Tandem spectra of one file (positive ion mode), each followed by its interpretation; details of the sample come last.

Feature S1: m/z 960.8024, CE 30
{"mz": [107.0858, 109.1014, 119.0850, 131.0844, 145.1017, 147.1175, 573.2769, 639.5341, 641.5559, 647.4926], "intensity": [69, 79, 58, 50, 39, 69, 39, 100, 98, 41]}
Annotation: Best ion formula, uncertain: C62H106NO6+. Elutes at 1240 s.
Peak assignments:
- 107.0858 = C8H11+
- 109.1014 = C8H13+
- 119.0850 = C9H11+
- 131.0844 = C10H11+
- 145.1017 = C11H13+
- 147.1175 = C11H15+
- 639.5341 = C42H71O4+

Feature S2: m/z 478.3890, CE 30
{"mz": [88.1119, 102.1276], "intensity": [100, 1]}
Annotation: The ion is C29H52NO4+. Confidence 0.97. Elutes at 1242 s.
Peak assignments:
- 88.1119 = C5H14N+

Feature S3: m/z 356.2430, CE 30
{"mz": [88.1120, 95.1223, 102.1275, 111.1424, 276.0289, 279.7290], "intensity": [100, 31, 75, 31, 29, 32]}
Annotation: Best ion formula, uncertain: C19H34NO5+. Confidence 0.82. The spectrum may be mixed. Elutes at 1240 s.
Peak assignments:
- 88.1120 = C5H14N+
- 102.1275 = C6H16N+

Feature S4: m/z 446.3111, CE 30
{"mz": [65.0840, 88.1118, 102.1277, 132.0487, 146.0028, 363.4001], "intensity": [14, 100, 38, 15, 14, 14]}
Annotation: Fragments with one fitting formula: 102.1277 C6H16N+, 88.1118 C5H14N+. Formula candidates: C23H44NO7+, score 0.43. Elutes at 1244 s.

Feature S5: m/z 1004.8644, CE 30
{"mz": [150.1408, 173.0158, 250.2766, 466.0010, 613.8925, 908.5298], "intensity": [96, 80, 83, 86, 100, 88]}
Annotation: Best ion formula, uncertain: C65H114NO6+. Much of the strong signal is not assigned to this ion. Elutes at 1242 s.

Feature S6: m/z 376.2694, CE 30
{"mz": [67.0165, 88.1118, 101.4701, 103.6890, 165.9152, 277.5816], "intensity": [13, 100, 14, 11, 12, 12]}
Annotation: Best ion formula, uncertain: C19H38NO6+. A better scan would help confirm this. Confidence 0.86. The spectrum may be mixed. Elutes at 1244 s.
Peak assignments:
- 88.1118 = C5H14N+

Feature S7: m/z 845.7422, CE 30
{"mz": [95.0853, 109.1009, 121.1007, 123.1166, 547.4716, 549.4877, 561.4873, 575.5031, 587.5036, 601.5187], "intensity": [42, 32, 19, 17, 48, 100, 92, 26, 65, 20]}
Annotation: Best ion formula, uncertain: C53H98NO6+. Elutes at 1244 s.

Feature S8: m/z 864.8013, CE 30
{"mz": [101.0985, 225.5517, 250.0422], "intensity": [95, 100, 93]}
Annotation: Best ion formula, uncertain: C54H106NO6+. A better scan would help confirm this. Elutes at 1245 s.

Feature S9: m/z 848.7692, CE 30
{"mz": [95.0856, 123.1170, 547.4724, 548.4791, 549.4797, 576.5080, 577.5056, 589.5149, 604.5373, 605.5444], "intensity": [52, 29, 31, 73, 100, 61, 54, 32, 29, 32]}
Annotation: The ion is C53H102NO6+. Elutes at 1240 s.

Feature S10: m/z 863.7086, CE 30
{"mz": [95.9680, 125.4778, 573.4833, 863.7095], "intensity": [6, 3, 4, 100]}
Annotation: The ion is C54H96NaO6+. Another ion of the same compound would help confirm this. Elutes at 1241 s.

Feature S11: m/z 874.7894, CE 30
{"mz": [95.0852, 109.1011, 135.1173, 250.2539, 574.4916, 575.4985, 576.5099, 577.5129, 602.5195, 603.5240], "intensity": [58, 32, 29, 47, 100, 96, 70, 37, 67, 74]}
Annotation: The ion is C55H104NO6+. Elutes at 1242 s.

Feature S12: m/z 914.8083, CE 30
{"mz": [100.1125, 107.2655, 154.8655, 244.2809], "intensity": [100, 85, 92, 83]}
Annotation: The ion is C58H106NO6+. The selected precursor is its M+2 isotope peak. Elutes at 1244 s.

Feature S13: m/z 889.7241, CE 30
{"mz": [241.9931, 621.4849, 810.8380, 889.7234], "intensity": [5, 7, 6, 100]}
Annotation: The ion is C56H98NaO6+. Another ion of the same compound would help confirm this. Elutes at 1244 s.

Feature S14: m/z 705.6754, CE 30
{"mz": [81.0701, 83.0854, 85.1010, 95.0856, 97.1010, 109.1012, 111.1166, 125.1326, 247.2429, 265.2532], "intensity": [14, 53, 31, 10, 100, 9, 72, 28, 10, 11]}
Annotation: Best ion formula, uncertain: C46H89O4+. Confidence 0.59. Elutes at 1244 s.
Peak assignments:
- 81.0701 = C6H9+
- 83.0854 = C6H11+
- 85.1010 = C6H13+
- 95.0856 = C7H11+
- 97.1010 = C7H13+
- 109.1012 = C8H13+
- 111.1166 = C8H15+
- 125.1326 = C9H17+
- 265.2532 = C18H33O+

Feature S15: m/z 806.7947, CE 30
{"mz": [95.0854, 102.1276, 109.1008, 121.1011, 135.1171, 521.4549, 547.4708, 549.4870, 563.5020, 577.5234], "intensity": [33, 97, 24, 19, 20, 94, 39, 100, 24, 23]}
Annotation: Fragments with one fitting formula: 121.1011 C9H13+, 109.1008 C8H13+, 102.1276 C6H16N+, 95.0854 C7H11+. The spectrum may be mixed. Elutes at 1244 s.

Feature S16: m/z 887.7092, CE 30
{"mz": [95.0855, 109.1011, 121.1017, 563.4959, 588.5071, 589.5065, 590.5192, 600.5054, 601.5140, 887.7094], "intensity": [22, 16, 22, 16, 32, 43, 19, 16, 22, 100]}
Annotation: The ion is C56H96NaO6+. Class: Glycerolipids. Another ion of the same compound would help confirm this. Confidence 0.97. The spectrum may be mixed. Elutes at 1240 s.
Peak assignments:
- 95.0855 = C7H11+
- 109.1011 = C8H13+
- 121.1017 = C9H13+
- 601.5140 = C37H70NaO4+
- 887.7094 = precursor

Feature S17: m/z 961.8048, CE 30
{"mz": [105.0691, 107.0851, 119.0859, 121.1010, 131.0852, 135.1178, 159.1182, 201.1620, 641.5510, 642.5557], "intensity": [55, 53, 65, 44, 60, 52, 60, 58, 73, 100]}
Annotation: Best ion formula, uncertain: C62H106NO6+. Elutes at 1241 s.

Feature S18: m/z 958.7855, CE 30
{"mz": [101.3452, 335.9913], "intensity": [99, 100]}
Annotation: Best ion formula, uncertain: C62H104NO6+. A better scan would help confirm this. Much of the strong signal is not assigned to this ion. Elutes at 1241 s.

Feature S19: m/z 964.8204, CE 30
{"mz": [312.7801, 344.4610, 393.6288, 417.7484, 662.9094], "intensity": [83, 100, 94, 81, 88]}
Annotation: Best ion formula, uncertain: C62H108NO6+. The selected precursor is its M+2 isotope peak. Elutes at 1242 s.

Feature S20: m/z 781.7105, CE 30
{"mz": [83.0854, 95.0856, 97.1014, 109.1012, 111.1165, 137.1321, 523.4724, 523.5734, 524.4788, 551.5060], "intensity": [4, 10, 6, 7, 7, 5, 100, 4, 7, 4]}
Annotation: Best ion formula, uncertain: C48H94NO6+. Elutes at 1242 s.

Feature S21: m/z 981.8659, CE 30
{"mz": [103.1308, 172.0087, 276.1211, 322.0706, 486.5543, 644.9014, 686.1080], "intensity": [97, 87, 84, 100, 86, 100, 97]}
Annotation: Best ion formula, uncertain: C63H114NO6+. The selected precursor is its M+1 isotope peak. Elutes at 1244 s.

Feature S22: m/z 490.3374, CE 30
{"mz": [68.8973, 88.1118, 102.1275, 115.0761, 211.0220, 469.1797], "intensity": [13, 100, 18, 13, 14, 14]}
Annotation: Fragments with one fitting formula: 102.1275 C6H16N+, 88.1118 C5H14N+. Elutes at 1242 s.

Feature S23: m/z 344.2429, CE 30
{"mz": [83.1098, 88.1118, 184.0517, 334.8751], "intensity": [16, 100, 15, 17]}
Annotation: Best ion formula, uncertain: C18H34NO5+. A better scan would help confirm this. Confidence 0.89. The spectrum may be mixed. Elutes at 1242 s.
Peak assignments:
- 88.1118 = C5H14N+

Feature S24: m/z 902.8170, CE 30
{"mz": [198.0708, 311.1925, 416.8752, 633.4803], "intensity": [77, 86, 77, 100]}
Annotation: Best ion formula, uncertain: C57H108NO6+. Elutes at 1242 s.

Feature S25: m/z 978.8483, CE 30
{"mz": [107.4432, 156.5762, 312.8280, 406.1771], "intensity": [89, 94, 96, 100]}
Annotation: Best ion formula, uncertain: C63H112NO6+. A better scan would help confirm this. Much of the strong signal is not assigned to this ion. Elutes at 1242 s.

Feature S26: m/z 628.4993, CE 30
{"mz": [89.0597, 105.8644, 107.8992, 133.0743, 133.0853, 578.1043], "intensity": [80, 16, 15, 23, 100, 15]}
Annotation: Likely formula C32H66O10 ([M+NH4]+, ion C32H70NO10+). Confidence 0.74. Elutes at 1242 s.
Peak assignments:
- 89.0597 = C4H9O2+
- 133.0853 = C6H13O3+
Chance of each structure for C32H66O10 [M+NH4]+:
- CCCCCCCCCCCCCCOCCOCCOCCOCCOCCOCCOCCOCCOCCO (0.39)
- CCCCCCCCOCCOCCOCCOCCOCCOCCOCCOCCOCCOCCCCCC (0.05)
- CCCCCCCOCCOCCOCCOCCOCCOCCOCCOCCOCCOCCCCCCC (0.04)
- none of these (0.52)

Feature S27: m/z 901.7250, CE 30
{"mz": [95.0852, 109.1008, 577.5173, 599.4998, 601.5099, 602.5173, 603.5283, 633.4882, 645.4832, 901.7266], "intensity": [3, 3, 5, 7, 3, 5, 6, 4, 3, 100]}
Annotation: Likely formula C57H98O6 ([M+Na]+, ion C57H98NaO6+). Confidence 0.75. The spectrum may be mixed. Elutes at 1244 s.
Peak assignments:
- 95.0852 = C7H11+
- 109.1008 = C8H13+
- 599.4998 = C37H68NaO4+
- 633.4882 = C42H65O4+
- 645.4832 = C41H66NaO4+
- 901.7266 = precursor

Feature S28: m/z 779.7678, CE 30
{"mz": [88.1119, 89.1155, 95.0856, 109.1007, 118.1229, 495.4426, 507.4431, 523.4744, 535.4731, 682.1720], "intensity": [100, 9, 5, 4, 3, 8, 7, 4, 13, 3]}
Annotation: Best ion formula, uncertain: C50H100NO4+. The selected precursor is its M+1 isotope peak. Confidence 0.70. Elutes at 1240 s.

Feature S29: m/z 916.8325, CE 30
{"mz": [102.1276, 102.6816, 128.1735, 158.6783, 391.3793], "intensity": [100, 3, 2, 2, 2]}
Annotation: Best ion formula, uncertain: C58H110NO6+. A better scan would help confirm this. Confidence 0.89. Elutes at 1243 s.

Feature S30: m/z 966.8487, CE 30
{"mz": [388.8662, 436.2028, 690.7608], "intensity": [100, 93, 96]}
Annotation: Best ion formula, uncertain: C62H112NO6+. A better scan would help confirm this. Elutes at 1243 s.

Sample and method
Sample origin: Caenorhabditis elegans
Acquired on: Thermo Orbitrap ID-X Tribrid
Medium: NGM plates with OP50, 51 mM NaCl
Genotype: osm-8(dr170) mutant
Material: whole worms (day 1 adults)
Time: day 1 adult
Method: positive mode lipidomics, C18
Sample: sample source: C.Elegans tissue
Data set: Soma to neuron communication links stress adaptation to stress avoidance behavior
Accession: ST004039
